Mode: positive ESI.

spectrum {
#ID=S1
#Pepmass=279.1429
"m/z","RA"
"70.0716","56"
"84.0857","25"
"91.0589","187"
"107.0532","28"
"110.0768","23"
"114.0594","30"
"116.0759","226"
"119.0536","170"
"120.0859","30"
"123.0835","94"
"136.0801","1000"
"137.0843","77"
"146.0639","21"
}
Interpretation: Tentative composition C12H23O7+. The call may need more than this one scan. Some main peaks are unassigned, so the spectrum may be mixed. It comes off at 2.4 min.

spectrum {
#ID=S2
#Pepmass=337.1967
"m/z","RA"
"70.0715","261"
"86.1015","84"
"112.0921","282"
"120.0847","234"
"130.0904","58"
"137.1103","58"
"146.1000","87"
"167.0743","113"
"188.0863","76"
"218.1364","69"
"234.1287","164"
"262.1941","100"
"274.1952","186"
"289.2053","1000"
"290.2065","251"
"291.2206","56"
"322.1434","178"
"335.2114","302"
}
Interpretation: Reads as calcium adduct ion (CaC17H31NO3+). Estimated probability 0.54. It comes off at 3.2 min.

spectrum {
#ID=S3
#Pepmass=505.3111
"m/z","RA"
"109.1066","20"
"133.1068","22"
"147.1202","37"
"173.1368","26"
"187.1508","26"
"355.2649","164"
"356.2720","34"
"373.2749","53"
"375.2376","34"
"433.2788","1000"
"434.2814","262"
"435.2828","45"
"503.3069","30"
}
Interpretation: Formula candidates: C28H45N2O4S+ 0.16. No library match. It comes off at 5.0 min.

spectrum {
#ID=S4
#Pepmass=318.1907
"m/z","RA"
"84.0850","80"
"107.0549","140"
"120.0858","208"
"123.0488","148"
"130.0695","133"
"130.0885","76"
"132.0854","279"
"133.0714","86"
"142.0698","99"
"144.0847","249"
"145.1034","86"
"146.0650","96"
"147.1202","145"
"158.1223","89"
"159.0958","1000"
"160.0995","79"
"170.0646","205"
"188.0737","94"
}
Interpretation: By mass alone: 130.0885 C6H12NO2+. Formula: undetermined. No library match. It comes off at 3.7 min.

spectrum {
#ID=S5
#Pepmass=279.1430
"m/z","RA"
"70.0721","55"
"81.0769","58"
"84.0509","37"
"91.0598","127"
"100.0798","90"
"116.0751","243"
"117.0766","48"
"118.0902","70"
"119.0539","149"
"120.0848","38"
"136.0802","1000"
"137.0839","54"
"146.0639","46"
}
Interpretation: Tentative composition C12H23O7+. The call may need more than this one scan. Some main peaks are unassigned, so the spectrum may be mixed. It comes off at 2.0 min.

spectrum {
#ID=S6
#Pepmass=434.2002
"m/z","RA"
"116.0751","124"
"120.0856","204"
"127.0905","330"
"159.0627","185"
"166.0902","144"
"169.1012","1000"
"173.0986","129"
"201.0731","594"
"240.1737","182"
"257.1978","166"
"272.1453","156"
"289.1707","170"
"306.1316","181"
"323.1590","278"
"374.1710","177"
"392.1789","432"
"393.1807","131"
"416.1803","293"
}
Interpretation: Mass differences fit C6H10O5 to 272.1453. Formula: undetermined. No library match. It comes off at 0.9 min.

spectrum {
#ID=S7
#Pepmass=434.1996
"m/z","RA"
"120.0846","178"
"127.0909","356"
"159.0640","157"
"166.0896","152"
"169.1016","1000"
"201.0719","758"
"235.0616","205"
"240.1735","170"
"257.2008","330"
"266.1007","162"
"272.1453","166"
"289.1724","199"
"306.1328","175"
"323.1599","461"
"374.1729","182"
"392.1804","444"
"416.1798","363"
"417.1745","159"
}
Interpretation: Mass differences fit NH3 to 417.1745, C6H10O5 to 272.1453. Formula: undetermined. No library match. It comes off at 1.0 min.

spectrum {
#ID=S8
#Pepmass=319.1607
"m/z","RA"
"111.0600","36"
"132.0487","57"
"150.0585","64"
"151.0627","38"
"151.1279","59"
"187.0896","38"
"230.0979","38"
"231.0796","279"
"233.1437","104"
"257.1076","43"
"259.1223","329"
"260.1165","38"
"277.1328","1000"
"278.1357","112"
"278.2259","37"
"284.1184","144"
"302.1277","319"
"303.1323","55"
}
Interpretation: Reads as metal adduct ion. Estimated probability 0.55. It comes off at 3.0 min.

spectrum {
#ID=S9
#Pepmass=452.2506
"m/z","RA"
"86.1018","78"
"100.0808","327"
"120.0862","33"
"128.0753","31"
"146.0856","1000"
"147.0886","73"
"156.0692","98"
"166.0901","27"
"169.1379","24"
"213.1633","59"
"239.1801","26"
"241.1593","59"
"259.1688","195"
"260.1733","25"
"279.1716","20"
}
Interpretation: Tentative composition C20H38NO10+. The call may need more than this one scan. Some main peaks are unassigned, so the spectrum may be mixed. It comes off at 3.7 min.

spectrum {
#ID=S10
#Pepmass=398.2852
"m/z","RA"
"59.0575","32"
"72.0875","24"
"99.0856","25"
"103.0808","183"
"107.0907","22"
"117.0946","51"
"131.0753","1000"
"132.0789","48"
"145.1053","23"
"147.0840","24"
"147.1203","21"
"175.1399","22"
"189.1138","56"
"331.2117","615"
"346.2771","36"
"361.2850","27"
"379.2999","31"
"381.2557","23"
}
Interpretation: Formula candidates: C21H40N3O2S+ 0.44. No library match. It comes off at 4.5 min.

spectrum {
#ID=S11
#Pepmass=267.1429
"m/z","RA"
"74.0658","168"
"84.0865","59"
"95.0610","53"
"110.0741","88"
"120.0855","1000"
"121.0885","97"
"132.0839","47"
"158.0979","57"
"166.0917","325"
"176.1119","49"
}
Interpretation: By mass alone: 95.0610 C5H7N2+. Formula: undetermined. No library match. It comes off at 2.4 min.

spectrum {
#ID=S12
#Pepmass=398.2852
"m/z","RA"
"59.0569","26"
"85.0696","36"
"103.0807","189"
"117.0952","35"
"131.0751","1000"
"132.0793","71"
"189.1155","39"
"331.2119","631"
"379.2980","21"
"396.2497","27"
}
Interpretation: Formula candidates: C21H40N3O2S+ 0.10. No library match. It comes off at 4.5 min.

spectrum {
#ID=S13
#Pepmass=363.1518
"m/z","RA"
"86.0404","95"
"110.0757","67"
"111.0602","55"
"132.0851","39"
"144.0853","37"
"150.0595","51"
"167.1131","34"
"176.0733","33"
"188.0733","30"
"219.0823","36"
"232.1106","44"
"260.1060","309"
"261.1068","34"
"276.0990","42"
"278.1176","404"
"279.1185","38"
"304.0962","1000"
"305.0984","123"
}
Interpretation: Tentative composition C16H24N2NaO6+. This ion alone may not settle the call. Estimated probability 0.54. It comes off at 2.5 min.

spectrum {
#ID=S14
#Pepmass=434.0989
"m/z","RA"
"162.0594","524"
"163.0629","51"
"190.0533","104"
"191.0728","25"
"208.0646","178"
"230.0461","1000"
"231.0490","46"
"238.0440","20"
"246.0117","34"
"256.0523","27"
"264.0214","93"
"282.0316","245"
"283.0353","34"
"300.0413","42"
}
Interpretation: Formula candidates: C15H21N3O10P+ 0.24. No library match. It comes off at 2.9 min.

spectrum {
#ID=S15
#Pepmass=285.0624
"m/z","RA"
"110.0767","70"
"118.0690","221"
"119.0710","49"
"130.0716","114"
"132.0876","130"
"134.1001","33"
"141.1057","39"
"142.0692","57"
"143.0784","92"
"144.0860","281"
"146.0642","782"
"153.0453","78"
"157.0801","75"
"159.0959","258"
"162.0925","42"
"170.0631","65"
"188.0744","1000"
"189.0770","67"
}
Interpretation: Tentative composition C11H14N2O5P+. This scan alone may not settle the call. Some main peaks are unassigned, so the spectrum may be mixed. It comes off at 1.2 min.

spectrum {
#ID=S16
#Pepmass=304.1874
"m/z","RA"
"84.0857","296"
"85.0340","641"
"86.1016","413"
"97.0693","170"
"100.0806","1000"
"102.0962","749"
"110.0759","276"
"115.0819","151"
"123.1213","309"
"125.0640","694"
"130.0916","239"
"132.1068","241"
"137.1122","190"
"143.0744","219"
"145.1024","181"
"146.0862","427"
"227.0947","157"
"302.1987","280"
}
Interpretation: By mass alone: 145.1024 C11H13+. Formula: undetermined. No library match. It comes off at 2.6 min.

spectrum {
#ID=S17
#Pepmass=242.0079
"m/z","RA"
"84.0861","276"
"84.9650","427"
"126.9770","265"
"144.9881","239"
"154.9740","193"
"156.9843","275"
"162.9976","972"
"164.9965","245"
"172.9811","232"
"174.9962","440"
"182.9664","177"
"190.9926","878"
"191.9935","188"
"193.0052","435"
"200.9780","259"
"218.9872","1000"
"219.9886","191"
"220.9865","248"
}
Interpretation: Reads as inorganic or metal-containing ion. This scan alone may not settle the call. Estimated probability 0.78. It comes off at 0.4 min.

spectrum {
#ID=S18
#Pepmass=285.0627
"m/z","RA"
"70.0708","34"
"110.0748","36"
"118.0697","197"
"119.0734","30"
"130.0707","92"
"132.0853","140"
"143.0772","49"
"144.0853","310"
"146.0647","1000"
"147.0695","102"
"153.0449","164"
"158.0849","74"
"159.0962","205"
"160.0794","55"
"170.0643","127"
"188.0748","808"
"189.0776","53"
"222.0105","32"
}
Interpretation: Tentative composition C11H14N2O5P+. This scan alone may not settle the call. Some main peaks are unassigned, so the spectrum may be mixed. It comes off at 1.3 min.

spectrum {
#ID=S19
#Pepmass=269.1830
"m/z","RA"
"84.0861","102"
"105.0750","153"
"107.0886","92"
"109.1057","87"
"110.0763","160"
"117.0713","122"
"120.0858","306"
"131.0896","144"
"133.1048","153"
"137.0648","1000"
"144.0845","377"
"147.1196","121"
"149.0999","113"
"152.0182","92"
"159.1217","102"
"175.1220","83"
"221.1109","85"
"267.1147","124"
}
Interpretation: Formula: undetermined. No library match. It comes off at 3.3 min.

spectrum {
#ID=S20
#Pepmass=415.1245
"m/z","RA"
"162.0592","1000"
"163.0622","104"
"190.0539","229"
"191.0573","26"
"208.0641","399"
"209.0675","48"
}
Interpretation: Formula candidates: C14H27N2O8S2+ 0.09. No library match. It comes off at 2.9 min.

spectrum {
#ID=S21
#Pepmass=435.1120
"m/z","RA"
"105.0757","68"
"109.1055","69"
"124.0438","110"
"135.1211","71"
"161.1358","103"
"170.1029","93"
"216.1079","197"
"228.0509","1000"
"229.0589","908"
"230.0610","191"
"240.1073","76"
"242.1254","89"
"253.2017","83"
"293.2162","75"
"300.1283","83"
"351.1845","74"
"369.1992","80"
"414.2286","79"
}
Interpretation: Formula candidates: C20H18F3N4O2S+ 0.36. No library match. It comes off at 4.7 min.

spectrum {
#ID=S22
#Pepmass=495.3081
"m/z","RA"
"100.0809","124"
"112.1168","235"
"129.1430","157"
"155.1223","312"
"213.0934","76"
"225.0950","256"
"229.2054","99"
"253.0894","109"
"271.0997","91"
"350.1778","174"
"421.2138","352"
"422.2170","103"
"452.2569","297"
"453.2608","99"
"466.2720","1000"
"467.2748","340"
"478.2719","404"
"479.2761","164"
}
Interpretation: Formula candidates: C26H43N2O7+ 0.13. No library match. It comes off at 3.3 min.

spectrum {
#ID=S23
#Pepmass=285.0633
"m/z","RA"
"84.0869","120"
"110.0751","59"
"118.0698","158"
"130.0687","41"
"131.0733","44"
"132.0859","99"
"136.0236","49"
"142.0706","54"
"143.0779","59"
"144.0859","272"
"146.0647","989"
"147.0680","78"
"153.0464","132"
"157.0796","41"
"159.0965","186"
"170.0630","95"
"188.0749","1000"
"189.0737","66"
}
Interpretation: Tentative composition C11H14N2O5P+. Some main peaks are unassigned, so the spectrum may be mixed. It comes off at 1.2 min.

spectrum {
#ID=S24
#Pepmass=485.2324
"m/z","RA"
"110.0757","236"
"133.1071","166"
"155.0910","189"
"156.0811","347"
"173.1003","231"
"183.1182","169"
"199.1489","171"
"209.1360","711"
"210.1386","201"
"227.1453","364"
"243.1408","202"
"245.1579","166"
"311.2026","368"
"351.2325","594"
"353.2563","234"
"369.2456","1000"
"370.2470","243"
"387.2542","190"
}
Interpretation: Tentative composition C24H38O8P+. Some main peaks are unassigned, so the spectrum may be mixed. It comes off at 4.6 min.

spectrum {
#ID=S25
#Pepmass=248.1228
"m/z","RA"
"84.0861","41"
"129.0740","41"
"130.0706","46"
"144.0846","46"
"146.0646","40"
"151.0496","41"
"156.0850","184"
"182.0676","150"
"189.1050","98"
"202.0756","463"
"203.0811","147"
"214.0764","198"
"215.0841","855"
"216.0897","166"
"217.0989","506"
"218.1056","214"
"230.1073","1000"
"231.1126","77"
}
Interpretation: Reads as metal adduct ion. Estimated probability 0.51. It comes off at 2.7 min.

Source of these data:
Sample origin: Mus musculus
MS platform: impact
Preparation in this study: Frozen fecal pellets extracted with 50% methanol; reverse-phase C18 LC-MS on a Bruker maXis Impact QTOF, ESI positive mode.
Run details: infection phase: post; extract: 50% methanol; material: feces; time: day 7 post-infection; latitude and longitude as deposited: 32.84 N, 117.26 W; treatment: uninfected control; health: healthy; method: LC-MS C18 positive ESI, maXis Impact
